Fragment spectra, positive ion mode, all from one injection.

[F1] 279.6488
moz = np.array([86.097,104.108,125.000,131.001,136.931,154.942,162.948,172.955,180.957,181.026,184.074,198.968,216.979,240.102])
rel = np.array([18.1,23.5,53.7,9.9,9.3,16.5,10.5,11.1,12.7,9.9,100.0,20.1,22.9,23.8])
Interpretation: Not annotated. Retention time: 404 s.

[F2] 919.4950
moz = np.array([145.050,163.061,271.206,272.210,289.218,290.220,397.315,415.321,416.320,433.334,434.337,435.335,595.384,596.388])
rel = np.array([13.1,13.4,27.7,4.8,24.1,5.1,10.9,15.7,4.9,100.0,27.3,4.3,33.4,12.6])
ion = ["C6H9O4+","C6H11O5+","C19H27O+","","C19H29O2+","","C27H41O2+","C27H43O3+","","C27H45O4+","","C23H47O7+","C33H55O9+",""]
Interpretation: [M+H]+ of C45H74O19; a weak lead is CC1CCC2(OC1)OC1CC3C4CCC5CC(OC6OC(CO)C(OC7OC(CO)C(O)C(O)C7O)C(O)C6OC6OC(CO)C(O)C(O)C6O)C(O)CC5(C)C4CCC3(C)C1C2C or something close to it. This scan alone may not settle the call. Retention time: 357 s.

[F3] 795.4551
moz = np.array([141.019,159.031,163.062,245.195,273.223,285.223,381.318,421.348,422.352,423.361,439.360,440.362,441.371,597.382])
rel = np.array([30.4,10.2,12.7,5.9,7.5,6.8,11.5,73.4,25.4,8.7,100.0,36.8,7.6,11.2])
ion = ["C6H5O4+","","C6H11O5+","","C19H29O+","C20H29O+","C27H41O+","C30H45O+","","C30H47O+","C30H47O2+","","C30H49O2+",""]
Interpretation: [M+H]+ of C42H66O14; probably CC1(C)CC(=O)C2(C)CCC3(C)C(=CCC4C5(C)CCC(OC6OC(C(=O)O)C(O)C(O)C6OC6OC(CO)C(O)C(O)C6O)C(C)(CO)C5CCC43C)C2C1 or a near isomer. Retention time: 344 s.

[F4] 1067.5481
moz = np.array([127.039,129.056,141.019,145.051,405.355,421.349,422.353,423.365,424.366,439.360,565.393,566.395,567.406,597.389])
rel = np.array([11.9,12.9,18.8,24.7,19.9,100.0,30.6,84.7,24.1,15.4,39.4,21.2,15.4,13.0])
ion = ["C6H7O3+","C6H9O3+","C6H5O4+","C6H9O4+","","C30H45O+","","C30H47O+","","C30H47O2+","","","","C29H57O12+"]
Interpretation: Tentative composition C54H83O21+. Retention time: 369 s.

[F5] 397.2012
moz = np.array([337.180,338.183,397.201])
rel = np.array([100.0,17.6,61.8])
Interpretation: Tentative composition C22H30NaO5+. Retention time: 386 s.

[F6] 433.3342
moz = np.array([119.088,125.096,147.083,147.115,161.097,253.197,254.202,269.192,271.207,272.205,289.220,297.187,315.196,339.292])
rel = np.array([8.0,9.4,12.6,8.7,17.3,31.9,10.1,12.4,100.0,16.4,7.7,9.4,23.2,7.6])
ion = ["","C8H13O+","","","C11H13O+","","","","C19H27O+","","","","","C21H39O3+ (loss of C6H6O)"]
Interpretation: [M+H]+ of C27H44O4; a weak lead is Gitogenin, CC1CCC2(OC1)OC1CC3C4CCC5CC(O)C(O)CC5(C)C4CCC3(C)C1C2C or something close to it. Retention time: 454 s.
Ranked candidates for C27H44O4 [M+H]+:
- Gitogenin, CC1CCC2(OC1)OC1CC3C4CCC5CC(O)C(O)CC5(C)C4CCC3(C)C1C2C (26%)
- Rockogenin, CC1CCC2(OC1)OC1CC3C4CCC5CC(O)CCC5(C)C4CC(O)C3(C)C1C2C (7%)
- Chlorogenin, CC1CCC2(OC1)OC1CC3C4CC(O)C5CC(O)CCC5(C)C4CCC3(C)C1C2C (5%)
- 5beta-spirostan-1beta,3alpha-diol, CC1CCC2(OC1)OC1CC3C4CCC5CC(O)CC(O)C5(C)C4CCC3(C)C1C2C (4%)
- none of these (58%)

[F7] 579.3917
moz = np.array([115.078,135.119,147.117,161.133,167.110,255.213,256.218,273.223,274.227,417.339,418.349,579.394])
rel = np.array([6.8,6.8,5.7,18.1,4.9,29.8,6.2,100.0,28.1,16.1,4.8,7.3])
ion = ["","","C11H15+","C12H17+","","C19H27+","","C19H29O+","","C27H45O3+","","precursor"]
Interpretation: [M+H]+ of C33H54O8; probably Timosaponin a1, CC1CCC2(OC1)OC1CC3C4CCC5CC(OC6OC(CO)C(O)C(O)C6O)CCC5(C)C4CCC3(C)C1C2C or a near isomer. Retention time: 333 s.
Ranked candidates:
- Timosaponin a1, CC1CCC2(OC1)OC1CC3C4CCC5CC(OC6OC(CO)C(O)C(O)C6O)CCC5(C)C4CCC3(C)C1C2C as [M+H]+ (20%)
- Asparagoside B, CC(CCC1(O)OC2CC3C4CCC5CC(O)CCC5(C)C4CCC3(C)C2C1C)COC1OC(CO)C(O)C(O)C1O as [M+H-H2O]+ (7%)
- none of these (73%)

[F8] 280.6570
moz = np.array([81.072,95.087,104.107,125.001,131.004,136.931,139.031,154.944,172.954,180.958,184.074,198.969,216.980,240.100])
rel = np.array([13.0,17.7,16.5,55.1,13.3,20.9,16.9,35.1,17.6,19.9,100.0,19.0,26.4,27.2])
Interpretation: Likely inorganic or metal-containing ion. This scan alone may not settle the call. Retention time: 425 s.

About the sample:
Source given for the study: food metagenome
Instrument: maXis
This injection: method: C18 reverse phase UHPLC, ESI positive, Bruker maXis impact HD; food category: food_source_plant; setting: solid material, frozen; material: Hummus; extract: ethanol-water (19:1)
Dataset: GFOP - Food - Beverage - Data set 1
MassIVE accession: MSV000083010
